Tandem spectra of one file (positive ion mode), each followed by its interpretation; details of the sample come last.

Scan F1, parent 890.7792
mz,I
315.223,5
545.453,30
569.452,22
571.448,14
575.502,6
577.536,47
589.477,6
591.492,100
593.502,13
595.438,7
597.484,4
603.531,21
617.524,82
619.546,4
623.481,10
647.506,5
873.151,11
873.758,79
Composition C55H104NO7+; not identified further. Retention time: 25.9 min.

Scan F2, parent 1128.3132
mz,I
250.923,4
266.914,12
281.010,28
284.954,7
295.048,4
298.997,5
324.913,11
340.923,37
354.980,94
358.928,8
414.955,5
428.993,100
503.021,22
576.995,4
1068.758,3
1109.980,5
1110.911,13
Likely siloxane background ion. This scan alone may not settle the call. Retention time: 25.5 min.

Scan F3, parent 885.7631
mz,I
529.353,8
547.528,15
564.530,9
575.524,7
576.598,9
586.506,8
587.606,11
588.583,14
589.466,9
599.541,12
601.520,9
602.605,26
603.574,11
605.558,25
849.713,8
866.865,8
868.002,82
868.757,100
Ion formula probably C55H101N2O6+. Another ion of the same compound would help confirm this. Retention time: 26.8 min.

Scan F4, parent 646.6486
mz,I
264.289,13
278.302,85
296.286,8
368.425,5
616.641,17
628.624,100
Likely inorganic or metal-containing ion. Retention time: 25.5 min.

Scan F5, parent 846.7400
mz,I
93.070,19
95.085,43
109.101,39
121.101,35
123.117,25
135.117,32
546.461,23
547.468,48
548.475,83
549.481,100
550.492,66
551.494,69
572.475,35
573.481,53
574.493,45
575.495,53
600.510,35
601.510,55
Ion formula probably C53H98NO6+. The selected precursor is its M+2 isotope peak. Retention time: 26.8 min.

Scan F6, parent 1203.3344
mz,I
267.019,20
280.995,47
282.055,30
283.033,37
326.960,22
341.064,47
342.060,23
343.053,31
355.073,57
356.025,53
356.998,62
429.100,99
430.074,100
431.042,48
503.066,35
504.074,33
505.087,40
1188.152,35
Likely siloxane background ion. This scan alone may not settle the call. Retention time: 25.8 min.

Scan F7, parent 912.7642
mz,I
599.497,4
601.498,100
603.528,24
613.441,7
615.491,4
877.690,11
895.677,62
Ion formula probably C57H102NO7+. This scan alone may not settle the call. Some main peaks are unassigned, so the spectrum may be mixed. Retention time: 26.4 min.

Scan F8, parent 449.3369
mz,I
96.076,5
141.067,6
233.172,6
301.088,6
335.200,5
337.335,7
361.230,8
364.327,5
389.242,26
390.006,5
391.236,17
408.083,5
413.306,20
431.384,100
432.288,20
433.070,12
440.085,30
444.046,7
Ion formula probably C26H45N2O4+. This scan alone may not settle the call. Some main peaks are unassigned, so the spectrum may be mixed. Retention time: 25.4 min.

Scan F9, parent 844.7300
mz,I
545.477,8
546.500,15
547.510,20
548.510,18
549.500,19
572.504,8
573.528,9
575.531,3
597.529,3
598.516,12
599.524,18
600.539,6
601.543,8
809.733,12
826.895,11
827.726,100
Ion formula probably C53H96NO6+. The selected precursor is its M+2 isotope peak. Retention time: 26.3 min.

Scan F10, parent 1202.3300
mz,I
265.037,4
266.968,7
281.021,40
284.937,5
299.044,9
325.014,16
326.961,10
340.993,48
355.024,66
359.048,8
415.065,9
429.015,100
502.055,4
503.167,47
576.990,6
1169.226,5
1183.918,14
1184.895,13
Likely siloxane background ion. This scan alone may not settle the call. Retention time: 25.8 min.

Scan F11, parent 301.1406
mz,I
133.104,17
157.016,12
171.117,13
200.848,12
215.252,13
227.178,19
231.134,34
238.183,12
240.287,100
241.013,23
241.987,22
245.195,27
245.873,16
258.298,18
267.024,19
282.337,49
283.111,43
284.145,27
Ion formula probably C16H22NaO4+. This scan alone may not settle the call. Some main peaks are unassigned, so the spectrum may be mixed. Retention time: 26.4 min.

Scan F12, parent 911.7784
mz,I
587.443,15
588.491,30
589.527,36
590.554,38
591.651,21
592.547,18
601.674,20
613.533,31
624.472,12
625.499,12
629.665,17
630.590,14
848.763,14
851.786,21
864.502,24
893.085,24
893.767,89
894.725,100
Ion formula probably C57H103N2O6+. Another ion of the same compound would help confirm this. Retention time: 26.9 min.

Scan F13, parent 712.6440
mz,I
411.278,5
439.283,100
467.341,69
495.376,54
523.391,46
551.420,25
Ion formula probably C43H86NO6+. Some main peaks are unassigned, so the spectrum may be mixed. Retention time: 25.9 min.

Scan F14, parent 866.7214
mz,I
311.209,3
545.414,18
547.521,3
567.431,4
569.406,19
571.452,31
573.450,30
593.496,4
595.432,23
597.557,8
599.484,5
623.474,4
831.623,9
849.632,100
Ion formula probably C55H96NO6+. Some main peaks are unassigned, so the spectrum may be mixed. Retention time: 26.0 min.

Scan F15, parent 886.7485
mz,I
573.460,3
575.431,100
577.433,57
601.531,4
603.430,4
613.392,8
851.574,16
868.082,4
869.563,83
Ion formula probably C55H100NO7+. This scan alone may not settle the call. Retention time: 26.4 min.
Assigned peaks: 575.431 C35H59O6+; 577.433 C34H59NO6+•

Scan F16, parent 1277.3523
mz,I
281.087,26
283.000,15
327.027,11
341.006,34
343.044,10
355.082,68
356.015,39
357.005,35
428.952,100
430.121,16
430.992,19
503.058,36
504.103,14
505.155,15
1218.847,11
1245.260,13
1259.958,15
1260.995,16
Likely siloxane background ion. This scan alone may not settle the call. Retention time: 26.2 min.

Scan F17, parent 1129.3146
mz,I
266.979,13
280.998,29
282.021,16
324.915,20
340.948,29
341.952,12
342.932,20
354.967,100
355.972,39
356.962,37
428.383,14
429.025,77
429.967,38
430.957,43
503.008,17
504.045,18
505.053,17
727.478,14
Likely siloxane background ion. This scan alone may not settle the call. Retention time: 25.5 min.

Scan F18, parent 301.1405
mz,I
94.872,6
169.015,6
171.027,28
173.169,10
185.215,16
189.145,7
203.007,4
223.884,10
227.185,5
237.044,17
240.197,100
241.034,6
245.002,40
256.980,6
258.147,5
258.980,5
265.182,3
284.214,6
Ion formula probably C16H22NaO4+. This scan alone may not settle the call. Some main peaks are unassigned, so the spectrum may be mixed. Retention time: 25.9 min.

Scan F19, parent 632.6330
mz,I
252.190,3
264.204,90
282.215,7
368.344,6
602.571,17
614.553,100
Composition C42H82NO2+; not identified further. This scan alone may not settle the call. Some main peaks are unassigned, so the spectrum may be mixed. Retention time: 25.5 min.

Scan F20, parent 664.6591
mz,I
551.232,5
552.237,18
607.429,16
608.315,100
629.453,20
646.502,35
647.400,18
Composition C43H86NO3+; not identified further. This scan alone may not settle the call. Some main peaks are unassigned, so the spectrum may be mixed. Retention time: 25.5 min.

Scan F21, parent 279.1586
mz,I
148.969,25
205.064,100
Composition C16H23O4+; not identified further. This scan alone may not settle the call. Some main peaks are unassigned, so the spectrum may be mixed. Retention time: 26.1 min.

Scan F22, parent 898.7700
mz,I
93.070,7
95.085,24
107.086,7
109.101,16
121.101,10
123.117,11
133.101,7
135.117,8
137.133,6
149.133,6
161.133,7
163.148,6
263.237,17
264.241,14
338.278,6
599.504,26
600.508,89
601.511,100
Fragments with one fitting formula: 163.148 C12H19+, 161.133 C12H17+, 149.133 C11H17+, 137.133 C10H17+, 135.117 C10H15+, 133.101 C10H13+, 123.117 C9H15+, 121.101 C9H13+, 109.101 C8H13+, 107.086 C8H11+, 95.085 C7H11+, 93.070 C7H9+. Retention time: 26.8 min.

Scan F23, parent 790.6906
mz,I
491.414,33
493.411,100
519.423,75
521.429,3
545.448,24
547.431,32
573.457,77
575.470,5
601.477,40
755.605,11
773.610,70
Ion formula probably C49H92NO6+. Some main peaks are unassigned, so the spectrum may be mixed. Retention time: 26.0 min.

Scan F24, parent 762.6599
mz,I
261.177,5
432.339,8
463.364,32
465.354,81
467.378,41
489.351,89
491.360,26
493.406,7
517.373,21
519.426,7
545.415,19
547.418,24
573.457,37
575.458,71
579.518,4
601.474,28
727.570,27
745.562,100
Composition C47H88NO6+; not identified further. This scan alone may not settle the call. Some main peaks are unassigned, so the spectrum may be mixed. Retention time: 25.5 min.

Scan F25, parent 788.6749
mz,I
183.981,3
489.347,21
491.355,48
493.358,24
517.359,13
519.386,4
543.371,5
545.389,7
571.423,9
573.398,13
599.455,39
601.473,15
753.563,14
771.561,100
Ion formula probably C49H90NO6+. This scan alone may not settle the call. Some main peaks are unassigned, so the spectrum may be mixed. Retention time: 25.6 min.

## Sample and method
MS platform: LTQ Velos ETD
Method: LC-MS/MS lipidomics positive mode
Run type: pooled QC
Dataset: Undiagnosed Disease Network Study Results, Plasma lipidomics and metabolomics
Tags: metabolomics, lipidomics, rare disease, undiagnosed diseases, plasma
